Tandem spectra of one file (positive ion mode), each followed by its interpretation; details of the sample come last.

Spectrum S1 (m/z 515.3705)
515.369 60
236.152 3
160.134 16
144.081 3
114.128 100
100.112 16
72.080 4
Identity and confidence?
Low-mass fragments fit 114.128 C7H16N+, 100.112 C6H14N+. Formula: undetermined. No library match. Retention 13.4 min.

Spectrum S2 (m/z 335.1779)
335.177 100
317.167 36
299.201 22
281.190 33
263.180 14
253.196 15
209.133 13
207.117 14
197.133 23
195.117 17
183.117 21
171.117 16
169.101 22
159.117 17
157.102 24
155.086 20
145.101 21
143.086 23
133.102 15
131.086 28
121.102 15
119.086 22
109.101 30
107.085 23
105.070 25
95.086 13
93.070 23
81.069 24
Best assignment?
Precursor loses H2O to 317.167, HCl to 299.201. Low-mass fragments fit 143.086 C11H11+, 119.086 C9H11+, 109.101 C8H13+, 107.085 C8H11+, 105.070 C8H9+, 95.086 C7H11+, 93.070 C7H9+, 81.069 C6H9+. Formula: undetermined. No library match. Retention 12.7 min.

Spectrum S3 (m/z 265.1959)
265.195 100 C20H25+ precursor
237.164 5 C18H21+ (C2H4 lost)
225.163 5 C17H21+ (C3H4 lost)
223.148 15 C17H19+ (C3H6 lost)
211.148 12 C16H19+ (C4H6 lost)
209.132 29 C16H17+ (C4H8 lost)
197.133 17 C15H17+ (C5H8 lost)
195.117 27 C15H15+ (C5H10 lost)
183.117 17
181.101 19 C14H13+ (C6H12 lost)
179.086 11 C14H11+ (C6H14 lost)
171.116 12
169.101 18
167.087 10
157.101 16
155.086 15 C12H11+
145.102 10
143.086 14 C11H11+
131.086 10
123.116 6 C9H15+
119.085 8 C9H11+
105.070 15 C8H9+
91.054 7 C7H7+
79.054 6 C6H7+
Identity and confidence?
Tentative composition C20H25+. Retention 12.4 min.

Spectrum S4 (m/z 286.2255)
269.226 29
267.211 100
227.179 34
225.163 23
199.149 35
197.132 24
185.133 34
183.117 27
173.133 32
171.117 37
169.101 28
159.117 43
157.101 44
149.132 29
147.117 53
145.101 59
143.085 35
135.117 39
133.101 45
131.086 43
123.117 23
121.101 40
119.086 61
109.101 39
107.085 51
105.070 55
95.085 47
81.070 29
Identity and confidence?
Low-mass fragments fit 149.132 C11H17+, 135.117 C10H15+, 123.117 C9H15+, 119.086 C9H11+, 109.101 C8H13+, 107.085 C8H11+, 105.070 C8H9+, 95.085 C7H11+, 81.070 C6H9+. Formula: undetermined. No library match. Retention 12.8 min.

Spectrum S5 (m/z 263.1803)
263.179 100 C20H23+ precursor
233.132 19 C18H17+ (C2H6 lost)
221.132 23 C17H17+ (C3H6 lost)
219.116 13 C17H15+ (C3H8 lost)
207.116 29 C16H15+ (C4H8 lost)
193.101 20 C15H13+ (C5H10 lost)
181.100 7 C14H13+ (C6H10 lost)
179.086 11 C14H11+ (C6H12 lost)
169.100 6
157.100 5
155.085 6 C12H11+
119.087 5
105.070 8 C8H9+
93.070 4 C7H9+
81.070 5 C6H9+
What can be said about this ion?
Tentative composition C20H23+. Another ion of the same compound would help confirm this. Retention 12.8 min.

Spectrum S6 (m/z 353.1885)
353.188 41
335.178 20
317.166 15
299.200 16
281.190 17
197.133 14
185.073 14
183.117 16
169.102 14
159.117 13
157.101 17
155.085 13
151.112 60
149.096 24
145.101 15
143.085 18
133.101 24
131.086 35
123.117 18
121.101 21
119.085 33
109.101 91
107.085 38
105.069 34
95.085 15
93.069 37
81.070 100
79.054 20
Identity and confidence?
Precursor loses H2O to 335.178. Candidate ion formulas, none certain: C26H25O+ (score 0.67, explains 96%). Under C26H25O+: main product ions: 335.178 C26H23+, 197.133 C15H17+, 155.085 C12H11+, 151.112 C10H15O+, 149.096 C10H13O+, 143.085 C11H11+, 123.117 C9H15+, 119.085 C9H11+, 109.101 C8H13+, 107.085 C8H11+, 105.069 C8H9+, 95.085 C7H11+, 93.069 C7H9+, 81.070 C6H9+, 79.054 C6H7+. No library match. Retention 12.7 min.

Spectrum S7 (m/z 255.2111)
255.211 100 C19H27+ precursor
253.195 39
213.164 9 C16H21+ (C3H6 lost)
211.149 8 C16H19+ (C3H8 lost)
199.148 20 C15H19+ (C4H8 lost)
197.132 15 C15H17+ (C4H10 lost)
195.117 4
185.132 15
183.117 10
171.117 15
169.102 15
161.132 5 C12H17+ (C7H10 lost)
159.117 16
157.102 26
155.086 13 C12H11+
145.101 21
143.086 23 C11H11+
131.085 15
119.085 15 C9H11+
105.070 16 C8H9+
91.055 11 C7H7+
What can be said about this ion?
The ion is C19H27+. Retention 12.4 min.

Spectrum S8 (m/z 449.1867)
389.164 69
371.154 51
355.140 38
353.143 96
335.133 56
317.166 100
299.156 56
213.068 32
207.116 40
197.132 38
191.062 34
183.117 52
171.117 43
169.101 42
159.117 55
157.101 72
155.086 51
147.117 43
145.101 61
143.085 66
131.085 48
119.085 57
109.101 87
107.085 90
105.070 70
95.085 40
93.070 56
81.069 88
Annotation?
Precursor loses C2H4O2 to 389.164. Candidate ion formulas, none certain: C27H30O4P+ (score 0.53, explains 95%); C17H29N4O10+ (score 0.36, explains 100%). Top candidate: [M+H]+ of C27H29O4P. Under C27H30O4P+: fragment formulas: 213.068 C10H14O3P+, 207.116 C16H15+, 197.132 C15H17+, 155.086 C12H11+, 143.085 C11H11+, 119.085 C9H11+, 109.101 C8H13+, 107.085 C8H11+, 105.070 C8H9+, 95.085 C7H11+, 93.070 C7H9+, 81.069 C6H9+. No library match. Retention 12.7 min.

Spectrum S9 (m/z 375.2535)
283.206 53 C20H27O+ (C3H8O3 lost)
265.195 28 C20H25+
255.211 31 C19H27+
209.133 27
199.148 35 C15H19+
197.132 26 C15H17+
195.117 26 C15H15+
185.133 28
183.117 29
171.117 33
169.101 28
159.117 31
157.101 53
155.086 30 C12H11+
145.101 77
143.085 72 C11H11+
133.101 27
131.085 100
129.070 27 C10H9+
119.085 58 C9H11+
117.070 26 C9H9+
109.101 47 C8H13+
107.085 29 C8H11+
105.070 69 C8H9+
95.085 27 C7H11+
93.070 31 C7H9+
91.054 41 C7H7+
81.070 35 C6H9+
Annotation?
C23H35O4+; most likely C23H34O4 as [M+H]+. No structure assigned. Retention 12.3 min.

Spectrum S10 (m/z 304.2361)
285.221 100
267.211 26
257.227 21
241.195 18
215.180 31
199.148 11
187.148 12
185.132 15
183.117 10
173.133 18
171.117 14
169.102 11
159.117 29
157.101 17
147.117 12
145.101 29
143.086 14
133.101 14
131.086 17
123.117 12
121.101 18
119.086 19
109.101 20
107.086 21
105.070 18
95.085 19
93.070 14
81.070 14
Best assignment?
Low-mass fragments fit 123.117 C9H15+, 109.101 C8H13+, 107.086 C8H11+, 95.085 C7H11+, 93.070 C7H9+, 81.070 C6H9+. Formula: undetermined. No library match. Retention 12.5 min.

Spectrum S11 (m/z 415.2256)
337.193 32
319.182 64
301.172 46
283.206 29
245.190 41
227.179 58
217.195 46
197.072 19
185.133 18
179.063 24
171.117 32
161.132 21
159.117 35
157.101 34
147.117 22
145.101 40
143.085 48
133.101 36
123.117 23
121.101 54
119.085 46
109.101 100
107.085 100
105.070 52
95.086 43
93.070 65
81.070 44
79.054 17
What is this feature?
Candidate ion formulas, none certain: C20H35N2O5S+ (score 0.56, explains 100%). Top candidate: [M+H]+ of C20H34N2O5S. Under C20H35N2O5S+: assigned ions: 337.193 C18H29N2O2S+, 319.182 C18H27N2OS+, 301.172 C18H25N2S+, 245.190 C17H25O+, 227.179 C17H23+, 217.195 C16H25+, 179.063 C9H11N2S+, 161.132 C12H17+, 143.085 C11H11+, 123.117 C9H15+, 119.085 C9H11+, 109.101 C8H13+, 107.085 C8H11+, 105.070 C8H9+, 95.086 C7H11+, 93.070 C7H9+, 81.070 C6H9+, 79.054 C6H7+. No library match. Retention 12.5 min.

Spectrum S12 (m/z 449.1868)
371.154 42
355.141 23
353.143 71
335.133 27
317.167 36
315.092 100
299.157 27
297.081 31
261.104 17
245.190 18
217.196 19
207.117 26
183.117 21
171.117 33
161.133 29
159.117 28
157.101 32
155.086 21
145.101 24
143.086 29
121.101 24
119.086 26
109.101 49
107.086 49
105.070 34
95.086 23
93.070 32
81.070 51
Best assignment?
Low-mass fragments fit 161.133 C12H17+, 155.086 C12H11+, 143.086 C11H11+, 119.086 C9H11+, 109.101 C8H13+, 107.086 C8H11+, 105.070 C8H9+, 95.086 C7H11+, 93.070 C7H9+, 81.070 C6H9+. Formula: undetermined. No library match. Retention 13.1 min.

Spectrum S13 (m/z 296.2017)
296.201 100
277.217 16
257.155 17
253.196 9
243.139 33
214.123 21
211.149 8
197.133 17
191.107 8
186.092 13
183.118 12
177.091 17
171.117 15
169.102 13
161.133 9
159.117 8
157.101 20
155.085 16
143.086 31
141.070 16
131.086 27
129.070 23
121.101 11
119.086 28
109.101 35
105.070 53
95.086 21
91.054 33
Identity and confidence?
Precursor loses HNCO to 253.196. Low-mass fragments fit 161.133 C12H17+, 155.085 C12H11+, 129.070 C10H9+, 119.086 C9H11+, 109.101 C8H13+, 105.070 C8H9+, 95.086 C7H11+, 91.054 C7H7+. Possible markers: 91.054 (benzyl or tropylium). Formula: undetermined. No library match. Retention 13.4 min.

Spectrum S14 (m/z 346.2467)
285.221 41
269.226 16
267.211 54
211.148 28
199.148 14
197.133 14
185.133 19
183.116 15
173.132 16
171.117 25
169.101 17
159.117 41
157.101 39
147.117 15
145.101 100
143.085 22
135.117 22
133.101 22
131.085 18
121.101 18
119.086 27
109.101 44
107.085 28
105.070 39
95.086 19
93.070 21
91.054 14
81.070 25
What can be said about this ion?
Tentative composition C22H33O3+. What was isolated is the M+1 isotope of that ion. Retention 13.0 min.

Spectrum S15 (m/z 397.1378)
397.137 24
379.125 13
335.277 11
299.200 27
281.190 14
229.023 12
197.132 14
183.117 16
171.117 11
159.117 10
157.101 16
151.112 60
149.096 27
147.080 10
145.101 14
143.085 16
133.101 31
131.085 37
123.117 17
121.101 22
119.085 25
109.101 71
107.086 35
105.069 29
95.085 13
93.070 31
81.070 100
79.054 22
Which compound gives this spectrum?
Low-mass fragments fit 151.112 C10H15O+, 149.096 C10H13O+, 143.085 C11H11+, 123.117 C9H15+, 119.085 C9H11+, 109.101 C8H13+, 107.086 C8H11+, 105.069 C8H9+, 95.085 C7H11+, 93.070 C7H9+, 81.070 C6H9+, 79.054 C6H7+. Candidate ion formulas, none certain: C21H21N2O6+ (score 0.28, explains 92%); C24H26ClOS+ (score 0.10, explains 95%). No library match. Retention 13.0 min.

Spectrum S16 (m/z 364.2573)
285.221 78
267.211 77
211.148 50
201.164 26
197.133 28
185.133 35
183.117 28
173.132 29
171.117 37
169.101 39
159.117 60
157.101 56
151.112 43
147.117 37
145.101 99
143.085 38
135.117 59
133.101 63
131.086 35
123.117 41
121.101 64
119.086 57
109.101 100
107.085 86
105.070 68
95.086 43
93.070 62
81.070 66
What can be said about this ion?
Low-mass fragments fit 151.112 C10H15O+, 143.085 C11H11+, 135.117 C10H15+, 123.117 C9H15+, 119.086 C9H11+, 109.101 C8H13+, 107.085 C8H11+, 105.070 C8H9+, 95.086 C7H11+, 93.070 C7H9+, 81.070 C6H9+. Formula: undetermined. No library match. Retention 13.0 min.

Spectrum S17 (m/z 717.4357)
359.221 46 C22H31O4+
317.211 44 C20H29O3+
300.204 20
299.201 100 C20H27O2+
281.190 8 C20H25O+
271.206 10 C19H27O+
257.154 7 C17H21O2+
255.211 8 C19H27+
253.195 15 C19H25+
243.138 18 C16H19O2+
231.138 11 C15H19O2+
219.138 7 C14H19O2+
217.123 7 C14H17O2+
199.148 7 C15H19+
197.133 8 C15H17+
185.133 8
177.091 5 C11H13O2+
173.133 5 C13H17+
171.117 6
159.117 7
157.101 8
145.101 7
133.101 5
109.101 41 C8H13+
107.086 6 C8H11+
105.070 5 C8H9+
95.086 7 C7H11+
81.070 8 C6H9+
Annotation?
Tentative composition C44H61O8+. Retention 12.3 min.
Chance of each structure for C22H30O4 [2M+H]+: C=C(C)C=CCC(C)C1C2=C(C(=O)OC2)C2CC2C(C)CC1OC(C)=O (in silico) (7%); C=C(C)C(CC=C1C(=O)OCC2C(=C)CCC=C(C)CCC12)OC(C)=O (4%); not listed (89%)

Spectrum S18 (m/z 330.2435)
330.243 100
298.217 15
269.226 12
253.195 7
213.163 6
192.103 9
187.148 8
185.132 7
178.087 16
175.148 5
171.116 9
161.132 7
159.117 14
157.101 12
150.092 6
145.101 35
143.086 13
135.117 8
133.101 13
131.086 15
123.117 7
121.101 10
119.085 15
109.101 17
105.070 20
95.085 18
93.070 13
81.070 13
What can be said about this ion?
Precursor loses CH4O to 298.217. Low-mass fragments fit 161.132 C12H17+, 143.086 C11H11+, 135.117 C10H15+, 123.117 C9H15+, 119.085 C9H11+, 109.101 C8H13+, 105.070 C8H9+, 95.085 C7H11+, 93.070 C7H9+, 81.070 C6H9+. Candidate ion formulas, none certain: C21H32NO2+ (score 0.35, explains 86%). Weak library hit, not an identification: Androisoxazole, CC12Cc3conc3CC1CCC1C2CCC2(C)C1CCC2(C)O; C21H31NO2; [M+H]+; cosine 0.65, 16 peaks. Retention 12.9 min.

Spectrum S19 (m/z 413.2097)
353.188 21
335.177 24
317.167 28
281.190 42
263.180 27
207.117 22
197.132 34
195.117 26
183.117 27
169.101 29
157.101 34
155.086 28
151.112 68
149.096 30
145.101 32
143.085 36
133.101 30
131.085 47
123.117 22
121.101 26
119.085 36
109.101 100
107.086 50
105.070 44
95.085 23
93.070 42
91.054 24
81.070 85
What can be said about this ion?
Precursor loses C2H4O2 to 353.188. Candidate ion formulas, none certain: C20H33N2O5S+ (score 0.56, explains 100%); C28H29O3+ (score 0.33, explains 96%). Top candidate: [M+H]+ of C20H32N2O5S. Under C20H33N2O5S+: fragments: 353.188 C18H29N2O3S+, 335.177 C18H27N2O2S+, 317.167 C18H25N2OS+, 281.190 C12H29N2O3S+, 263.180 C12H27N2O2S+, 207.117 C16H15+, 197.132 C15H17+, 155.086 C12H11+, 151.112 C10H15O+, 149.096 C10H13O+, 143.085 C11H11+, 123.117 C9H15+, 119.085 C9H11+, 109.101 C8H13+, 107.086 C8H11+, 105.070 C8H9+, 95.085 C7H11+, 93.070 C7H9+, 91.054 C7H7+, 81.070 C6H9+. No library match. Retention 12.7 min.

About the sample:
Organism or sample type: Dictyota menstrualis
Mass spectrometer: impact II
Preparation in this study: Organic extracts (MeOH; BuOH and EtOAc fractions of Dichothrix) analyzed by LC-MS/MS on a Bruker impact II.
Project: Sea Urchin Feeding studies
